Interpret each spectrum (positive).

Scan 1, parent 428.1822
70.0651 5 [C4H8N+],
86.0964 22 [C5H12N+],
103.0543 4 [C8H7+],
120.0808 100 [C8H10N+],
166.0873 13 [C9H12NO2+],
175.0866 3,
217.0976 4,
263.1033 20 [C13H15N2O4+],
281.1136 6 [C13H17N2O5+],
428.1838 5 [C22H26N3O6+ precursor]
Call: Tentatively Phe-Asp-Phe, NC(Cc1ccccc1)C(=O)NC(CC(=O)O)C(=O)NC(Cc1ccccc1)C(=O)O or a related isomer (C22H25N3O6, [M+H]+). (p = 0.66). Elutes at 6.4 min.
Possible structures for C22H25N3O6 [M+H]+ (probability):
- Phe-Asp-Phe, NC(Cc1ccccc1)C(=O)NC(CC(=O)O)C(=O)NC(Cc1ccccc1)C(=O)O (66%)
- not listed (34%)

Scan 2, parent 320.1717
70.0646 5 [C4H8N+],
86.0964 10 [C5H12N+],
129.1017 5 [C6H13N2O+],
136.0617 100 [C5H6N5+],
148.0617 39 [C6H6N5+],
159.0920 16 [C10H11N2+],
204.1247 62 [C10H14N5+],
320.1721 20 [C15H22N5O3+ precursor]
Call: C15H22N5O3+; most likely C15H21N5O3 as [M+H]+. No structure assigned. (p = 0.97). Elutes at 5.8 min.
Possible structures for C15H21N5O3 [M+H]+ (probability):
- CC(C)=CCNc1ncnc2c1ncn2C1CC(O)C(CO)O1 (30%)
- 5  -Deoxy-deoxyzeatin riboside, CC(C)=CCNc1ncnc2c1ncn2C1OC(C)C(O)C1O (4%)
- not listed (66%)

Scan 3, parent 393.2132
70.0647 4 [C4H8N+],
86.0961 23 [C5H12N+],
120.0807 100 [C8H10N+],
141.1023 5 [C7H13N2O+],
166.0863 6 [C9H12NO2+],
199.1803 5 [C11H23N2O+],
217.0974 8 [C12H13N2O2+],
235.1081 5 [C12H15N2O3+],
246.1450 7 [C10H20N3O4+],
262.1186 19 [C13H16N3O3+],
393.2130 8 [C19H29N4O5+ precursor]
Call: C19H29N4O5+; most likely C19H28N4O5 as [M+H]+. No structure assigned. (p = 0.98). Elutes at 6.1 min.
Possible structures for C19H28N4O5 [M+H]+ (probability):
- Phe-Asn-Ile, CCC(C)C(NC(=O)C(CC(N)=O)NC(=O)C(N)Cc1ccccc1)C(=O)O (12%)
- Phe-Asn-Leu, CC(C)CC(NC(=O)C(CC(N)=O)NC(=O)C(N)Cc1ccccc1)C(=O)O (4%)
- not listed (84%)

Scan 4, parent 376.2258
70.0650 28 [C4H8N+],
84.0450 10 [C4H6NO+],
86.0967 100 [C5H12N+],
120.0811 28 [C8H10N+],
136.0761 25 [C8H10NO+],
185.1656 5 [C10H21N2O+],
199.1811 37 [C11H23N2O+],
227.1758 30 [C12H23N2O2+],
243.1344 22 [C11H19N2O4+],
261.1566 8,
263.1407 14
Call: Tentatively Leu-Ile-Met, CCC(C)C(NC(=O)C(N)CC(C)C)C(=O)NC(CCSC)C(=O)O or a related isomer (C17H33N3O4S, [M+H]+). (p = 0.52). Elutes at 5.2 min.

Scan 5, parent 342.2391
70.0650 27 [C4H8N+],
86.0963 100 [C5H12N+],
116.0708 66 [C5H10NO2+],
129.1032 6 [C6H13N2O+],
199.1810 23 [C11H23N2O+],
213.1601 4 [C11H21N2O2+],
227.1753 32 [C12H23N2O2+],
229.1549 11 [C11H21N2O3+]
Call: Tentatively Ile-Ile-Pro, CCC(C)C(N)C(=O)NC(C(=O)N1CCCC1C(=O)O)C(C)CC or a related isomer (C17H31N3O4, [M+H]+). (p = 0.53). Elutes at 4.7 min.
Possible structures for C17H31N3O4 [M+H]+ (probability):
- Ile-Ile-Pro, CCC(C)C(N)C(=O)NC(C(=O)N1CCCC1C(=O)O)C(C)CC (25%)
- Ile-Leu-Pro, CCC(C)C(N)C(=O)NC(CC(C)C)C(=O)N1CCCC1C(=O)O (8%)
- Leu-Ile-Pro, CCC(C)C(NC(=O)C(N)CC(C)C)C(=O)N1CCCC1C(=O)O (5%)
- Leu-Leu-Pro, CC(C)CC(N)C(=O)NC(CC(C)C)C(=O)N1CCCC1C(=O)O (5%)
- not listed (57%)

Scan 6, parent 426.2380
70.0642 5 [C4H8N+],
86.0960 60 [C5H12N+],
120.0808 100 [C8H10N+],
233.1655 30 [C14H21N2O+],
261.1599 27 [C15H21N2O2+]
Call: Tentatively Leu-Phe-Phe, CC(C)CC(N)C(=O)NC(Cc1ccccc1)C(=O)NC(Cc1ccccc1)C(=O)O or a related isomer (C24H31N3O4, [M+H]+). (p = 0.53). Elutes at 7.3 min.
Possible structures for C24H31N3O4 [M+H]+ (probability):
- Phe-Leu-Phe, CC(C)CC(NC(=O)C(N)Cc1ccccc1)C(=O)NC(Cc1ccccc1)C(=O)O (25%)
- Leu-Phe-Phe, CC(C)CC(N)C(=O)NC(Cc1ccccc1)C(=O)NC(Cc1ccccc1)C(=O)O (14%)
- Phe-Phe-Leu, CC(C)CC(NC(=O)C(Cc1ccccc1)NC(=O)C(N)Cc1ccccc1)C(=O)O (4%)
- Phe-Ile-Phe, CCC(C)C(NC(=O)C(N)Cc1ccccc1)C(=O)NC(Cc1ccccc1)C(=O)O (3%)
- not listed (54%)

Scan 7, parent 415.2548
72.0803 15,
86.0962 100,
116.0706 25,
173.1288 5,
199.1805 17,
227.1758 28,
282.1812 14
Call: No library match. Tentative formulas, best first: C19H35N4O6+ 0.16. Low-mass fragments fit 116.0706 C5H10NO2+, 86.0962 C5H12N+, 72.0803 C4H10N+. Commonly read as 86.0962 (leucine or isoleucine immonium), though other structures fit. Elutes at 5.4 min.

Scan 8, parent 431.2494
72.0806 24 [C4H10N+],
84.0446 7 [C4H6NO+],
86.0965 100 [C5H12N+],
102.0545 5 [C4H8NO2+],
116.0708 10 [C5H10NO2+],
127.0865 6 [C6H11N2O+],
129.1026 6 [C6H13N2O+],
130.0654 9 [C9H8N+],
136.0764 5 [C8H10NO+],
143.1178 6 [C7H15N2O+],
148.0610 4 [C5H10NO4+],
159.0922 23 [C10H11N2+],
172.1149 3,
185.1651 13 [C10H21N2O+],
187.1084 8 [C8H15N2O3+],
199.1808 4,
217.1195 5 [C9H17N2O4+],
243.1350 4,
286.1558 3
Call: Tentative composition C19H35N4O7+. This spectrum alone may not be enough to confirm it. (p = 0.60). Elutes at 4.1 min.

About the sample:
Organism: Vibrio
MS platform: impact II
Medium: agar
Extract: Wet
Strain: MCA25
Data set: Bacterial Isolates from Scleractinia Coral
